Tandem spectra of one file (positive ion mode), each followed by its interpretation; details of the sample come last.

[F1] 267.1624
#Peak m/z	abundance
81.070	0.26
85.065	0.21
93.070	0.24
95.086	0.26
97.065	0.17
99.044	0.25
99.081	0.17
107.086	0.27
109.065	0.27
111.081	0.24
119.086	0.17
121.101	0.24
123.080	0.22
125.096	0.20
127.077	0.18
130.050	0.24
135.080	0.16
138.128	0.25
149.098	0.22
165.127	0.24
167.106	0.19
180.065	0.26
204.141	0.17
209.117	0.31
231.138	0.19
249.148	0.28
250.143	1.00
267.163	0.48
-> Small ions: 138.128 C9H16N+, 119.086 C9H11+, 107.086 C8H11+, 95.086 C7H11+, 93.070 C7H9+, 81.070 C6H9+. No confident formula. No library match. Observed at 3.7 min.

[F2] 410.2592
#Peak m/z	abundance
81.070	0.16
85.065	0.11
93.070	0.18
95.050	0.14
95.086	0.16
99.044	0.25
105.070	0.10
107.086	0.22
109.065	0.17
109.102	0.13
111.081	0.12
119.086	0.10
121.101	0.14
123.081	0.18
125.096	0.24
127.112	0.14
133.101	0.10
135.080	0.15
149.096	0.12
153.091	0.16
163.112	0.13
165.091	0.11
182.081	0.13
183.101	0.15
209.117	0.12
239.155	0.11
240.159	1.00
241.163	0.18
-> Small ions: 127.112 C8H15O+, 119.086 C9H11+, 111.081 C7H11O+, 109.102 C8H13+, 109.065 C7H9O+, 107.086 C8H11+, 105.070 C8H9+, 99.044 C5H7O2+, 95.086 C7H11+, 95.050 C6H7O+, 93.070 C7H9+, 85.065 C5H9O+, 81.070 C6H9+. No confident formula. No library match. Observed at 4.2 min.

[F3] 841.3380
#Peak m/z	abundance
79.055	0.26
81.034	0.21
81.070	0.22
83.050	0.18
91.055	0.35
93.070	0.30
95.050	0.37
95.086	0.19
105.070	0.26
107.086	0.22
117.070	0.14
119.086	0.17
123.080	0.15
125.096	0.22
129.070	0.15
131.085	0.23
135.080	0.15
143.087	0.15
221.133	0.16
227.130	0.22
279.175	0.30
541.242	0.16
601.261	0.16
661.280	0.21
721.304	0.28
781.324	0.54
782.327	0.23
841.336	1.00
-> Small ions: 131.085 C10H11+, 129.070 C10H9+, 119.086 C9H11+, 117.070 C9H9+, 107.086 C8H11+, 105.070 C8H9+, 95.086 C7H11+, 95.050 C6H7O+, 93.070 C7H9+, 91.055 C7H7+, 83.050 C5H7O+, 81.070 C6H9+, 81.034 C5H5O+, 79.055 C6H7+. Often a marker: 91.055 (benzyl or tropylium); isomers are possible. No confident formula. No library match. Observed at 4.8 min.

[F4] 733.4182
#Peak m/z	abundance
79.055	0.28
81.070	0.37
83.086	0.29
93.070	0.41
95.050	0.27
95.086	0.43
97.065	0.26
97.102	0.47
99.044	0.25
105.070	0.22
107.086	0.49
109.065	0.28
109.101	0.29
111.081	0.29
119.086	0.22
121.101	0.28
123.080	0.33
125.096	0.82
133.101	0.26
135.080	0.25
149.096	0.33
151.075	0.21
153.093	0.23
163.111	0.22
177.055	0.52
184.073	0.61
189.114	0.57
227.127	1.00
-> Small ions: 119.086 C9H11+, 111.081 C7H11O+, 109.101 C8H13+, 109.065 C7H9O+, 107.086 C8H11+, 105.070 C8H9+, 99.044 C5H7O2+, 97.102 C7H13+, 97.065 C6H9O+, 95.086 C7H11+, 95.050 C6H7O+, 93.070 C7H9+, 83.086 C6H11+, 81.070 C6H9+, 79.055 C6H7+. No confident formula. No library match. Observed at 4.8 min.

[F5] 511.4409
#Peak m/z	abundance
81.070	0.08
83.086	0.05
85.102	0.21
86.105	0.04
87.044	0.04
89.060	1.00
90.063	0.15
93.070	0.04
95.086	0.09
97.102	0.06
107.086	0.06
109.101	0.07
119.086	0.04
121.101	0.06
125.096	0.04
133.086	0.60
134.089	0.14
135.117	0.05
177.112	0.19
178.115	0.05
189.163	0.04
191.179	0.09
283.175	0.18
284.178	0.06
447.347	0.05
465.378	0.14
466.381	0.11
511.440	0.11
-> Small ions: 135.117 C10H15+, 109.101 C8H13+, 107.086 C8H11+, 97.102 C7H13+, 95.086 C7H11+, 89.060 C4H9O2+, 85.102 C6H13+, 83.086 C6H11+, 81.070 C6H9+. Often a marker: 89.060 (polyethylene glycol unit); isomers are possible. No confident formula. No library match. Observed at 5.6 min.

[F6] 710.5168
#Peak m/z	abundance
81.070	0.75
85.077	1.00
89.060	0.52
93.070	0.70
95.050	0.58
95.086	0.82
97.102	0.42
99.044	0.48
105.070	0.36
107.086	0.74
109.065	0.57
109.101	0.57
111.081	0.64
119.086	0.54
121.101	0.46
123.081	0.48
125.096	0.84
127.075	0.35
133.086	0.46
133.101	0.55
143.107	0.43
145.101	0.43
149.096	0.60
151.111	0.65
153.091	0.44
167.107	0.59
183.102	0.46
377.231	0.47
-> Likely formula C40H68O9 ([M+NH4]+, ion C40H72NO9+). Observed at 5.8 min.
Fragment ions: 377.231 C22H33O5+; 183.102 C10H15O3+; 167.107 C10H15O2+; 151.111 C10H15O+; 145.101 C11H13+; 143.107 C8H15O2+; 127.075 C7H11O2+; 119.086 C9H11+; 111.081 C7H11O+; 109.101 C8H13+; 109.065 C7H9O+; 107.086 C8H11+; 105.070 C8H9+; 99.044 C5H7O2+; 97.102 C7H13+; 95.086 C7H11+; 95.050 C6H7O+; 93.070 C7H9+; 81.070 C6H9+

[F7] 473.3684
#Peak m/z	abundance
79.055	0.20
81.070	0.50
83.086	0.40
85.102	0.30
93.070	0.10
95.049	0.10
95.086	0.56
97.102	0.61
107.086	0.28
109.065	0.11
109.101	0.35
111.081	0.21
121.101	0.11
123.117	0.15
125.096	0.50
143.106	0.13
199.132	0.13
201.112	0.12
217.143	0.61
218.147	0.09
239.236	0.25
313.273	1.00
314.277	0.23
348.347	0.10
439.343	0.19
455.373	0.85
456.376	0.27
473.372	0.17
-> Small ions: 123.117 C9H15+, 111.081 C7H11O+, 109.101 C8H13+, 109.065 C7H9O+, 107.086 C8H11+, 97.102 C7H13+, 95.086 C7H11+, 95.049 C6H7O+, 93.070 C7H9+, 85.102 C6H13+, 83.086 C6H11+, 81.070 C6H9+, 79.055 C6H7+. No confident formula. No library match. Observed at 5.9 min.

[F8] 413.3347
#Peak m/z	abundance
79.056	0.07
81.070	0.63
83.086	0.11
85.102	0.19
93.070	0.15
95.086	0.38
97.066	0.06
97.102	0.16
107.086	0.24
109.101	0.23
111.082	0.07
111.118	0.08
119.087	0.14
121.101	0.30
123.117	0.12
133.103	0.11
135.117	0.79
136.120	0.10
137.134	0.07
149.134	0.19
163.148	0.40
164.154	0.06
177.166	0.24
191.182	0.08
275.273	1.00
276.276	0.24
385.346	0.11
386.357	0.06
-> Small ions: 163.148 C12H19+, 135.117 C10H15+, 123.117 C9H15+, 109.101 C8H13+, 107.086 C8H11+, 97.102 C7H13+, 95.086 C7H11+, 93.070 C7H9+, 85.102 C6H13+, 83.086 C6H11+, 81.070 C6H9+. No confident formula. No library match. Observed at 6.0 min.

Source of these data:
Listed for the study as a whole: Homo sapiens, environmental samples
Instrument: Orbitrap (Q-Exactive)
Study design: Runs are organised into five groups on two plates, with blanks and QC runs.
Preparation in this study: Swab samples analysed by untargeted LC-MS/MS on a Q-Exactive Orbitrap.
Material: swab
Accession: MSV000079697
